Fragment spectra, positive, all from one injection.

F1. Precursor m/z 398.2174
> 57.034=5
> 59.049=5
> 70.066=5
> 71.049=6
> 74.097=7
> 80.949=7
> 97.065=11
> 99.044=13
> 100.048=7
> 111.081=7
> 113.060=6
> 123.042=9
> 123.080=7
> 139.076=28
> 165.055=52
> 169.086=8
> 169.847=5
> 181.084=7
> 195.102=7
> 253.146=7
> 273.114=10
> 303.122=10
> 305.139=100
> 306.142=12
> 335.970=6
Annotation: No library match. Ranked ion formulas (unconfirmed): C20H32NO7+ (68% of fragment height). If C20H32NO7+: fragment formulas: 305.139 C17H21O5+, 195.102 C11H15O3+, 169.086 C9H13O3+, 165.055 C9H9O3+, 139.076 C8H11O2+, 113.060 C6H9O2+, 111.081 C7H11O+, 99.044 C5H7O2+, 97.065 C6H9O+, 71.049 C4H7O+, 59.049 C3H7O+, 57.034 C3H5O+. Elutes at 230 s.

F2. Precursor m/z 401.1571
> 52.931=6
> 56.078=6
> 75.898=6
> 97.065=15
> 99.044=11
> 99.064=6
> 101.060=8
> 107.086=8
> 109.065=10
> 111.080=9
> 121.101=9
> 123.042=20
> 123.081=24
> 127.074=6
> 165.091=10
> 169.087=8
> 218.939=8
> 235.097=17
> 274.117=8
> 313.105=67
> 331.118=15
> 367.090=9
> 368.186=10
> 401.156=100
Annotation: Best ion formula, uncertain: C20H26NaO7+. Another ion of the same compound would help confirm this. Estimated probability 0.69. Elutes at 303 s.
Fragment ions: 97.065: C6H9O+; 99.044: C5H7O2+; 101.060: C5H9O2+; 107.086: C8H11+; 109.065: C7H9O+; 111.080: C7H11O+; 121.101: C9H13+; 123.042: C5H8NaO2+; 127.074: C5H12NaO2+; 165.091: C10H13O2+; 169.087: C9H13O3+; 235.097: C13H15O4+; 313.105: C16H18NaO5+ (loss of C4H8O2); 331.118: C18H19O6+ (loss of C2H7NaO); 401.156: C20H26NaO7+ precursor

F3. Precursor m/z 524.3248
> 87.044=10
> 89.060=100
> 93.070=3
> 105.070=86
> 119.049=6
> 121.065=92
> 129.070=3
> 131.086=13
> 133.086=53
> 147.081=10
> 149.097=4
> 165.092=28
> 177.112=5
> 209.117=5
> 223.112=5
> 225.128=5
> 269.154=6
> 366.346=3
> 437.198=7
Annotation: Best ion formula, uncertain: C28H46NO8+. Estimated probability 0.57. Elutes at 306 s.
Fragment ions: 87.044: C4H7O2+; 105.070: C8H9+; 119.049: C8H7O+; 121.065: C8H9O+; 131.086: C10H11+; 147.081: C10H11O+; 149.097: C10H13O+; 165.092: C10H13O2+; 209.117: C12H17O3+; 223.112: C16H15O+; 225.128: C16H17O+; 269.154: C18H21O2+

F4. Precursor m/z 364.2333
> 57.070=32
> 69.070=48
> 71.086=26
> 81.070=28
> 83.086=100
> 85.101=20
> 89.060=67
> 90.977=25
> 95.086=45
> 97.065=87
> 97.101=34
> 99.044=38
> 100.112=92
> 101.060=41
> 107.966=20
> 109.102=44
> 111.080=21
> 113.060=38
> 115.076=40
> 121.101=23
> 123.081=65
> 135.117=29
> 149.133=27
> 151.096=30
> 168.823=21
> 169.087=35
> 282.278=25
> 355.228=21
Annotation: Best ion formula, uncertain: C17H34NO7+. Estimated probability 0.79. Elutes at 479 s.
Fragment ions: 57.070: C4H9+; 69.070: C5H9+; 71.086: C5H11+; 81.070: C6H9+; 83.086: C6H11+; 85.101: C6H13+; 89.060: C4H9O2+; 95.086: C7H11+; 97.065: C6H9O+; 97.101: C7H13+; 99.044: C5H7O2+; 100.112: C6H14N+; 101.060: C5H9O2+; 109.102: C8H13+; 111.080: C7H11O+; 113.060: C6H9O2+; 115.076: C6H11O2+; 121.101: C9H13+; 135.117: C10H15+; 149.133: C11H17+; 151.096: C6H15O4+; 169.087: C9H13O3+

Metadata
Organism or sample type: Homo sapiens
Mass spectrometer: Q Exactive
Treatment: peroxymonosulfate bleaching
Method: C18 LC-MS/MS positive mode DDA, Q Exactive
Material: tooth crown (enamel and dentin)
Study: phase 3 300 human teeth samples
